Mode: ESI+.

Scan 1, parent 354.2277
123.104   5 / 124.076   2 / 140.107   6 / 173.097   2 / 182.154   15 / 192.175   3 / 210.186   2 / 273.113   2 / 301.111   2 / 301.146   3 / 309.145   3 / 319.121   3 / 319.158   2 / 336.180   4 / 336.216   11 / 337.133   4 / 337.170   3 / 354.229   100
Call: Ion formula probably C19H32NO5+. A better scan would help confirm this. RT 220 s.

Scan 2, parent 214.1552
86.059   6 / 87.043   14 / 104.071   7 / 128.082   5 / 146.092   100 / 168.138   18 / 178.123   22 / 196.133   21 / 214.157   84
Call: Precursor loses C5H8 to 146.092. Low-mass fragments fit 168.138 C10H18NO+, 146.092 C5H12N3O2+, 128.082 C5H10N3O+, 104.071 C4H10NO2+. Ranked ion formulas (unconfirmed): C10H20N3O2+ 0.35. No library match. RT 223 s.

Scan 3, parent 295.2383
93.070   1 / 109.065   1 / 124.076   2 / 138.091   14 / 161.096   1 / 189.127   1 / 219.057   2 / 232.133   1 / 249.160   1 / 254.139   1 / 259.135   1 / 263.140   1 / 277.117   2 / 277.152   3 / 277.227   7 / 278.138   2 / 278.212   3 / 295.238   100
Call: Ion formula probably C17H31N2O2+. RT 223 s.
Assigned peaks: 93.070 C7H9+ | 109.065 C7H9O+ | 124.076 C7H10NO+ | 138.091 C8H12NO+ | 161.096 C11H13O+ | 277.227 C17H29N2O+ loss of H2O | 278.212 C17H28NO2+ loss of NH3 | 295.238 C17H31N2O2+ precursor

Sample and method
Source given for the study: environmental samples
Instrument: Q Exactive
Material: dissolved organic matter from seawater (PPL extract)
Extract: solid phase extraction (PPL), methanol
Method: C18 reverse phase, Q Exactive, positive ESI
Project: Lab ETNP 2017 and 2018
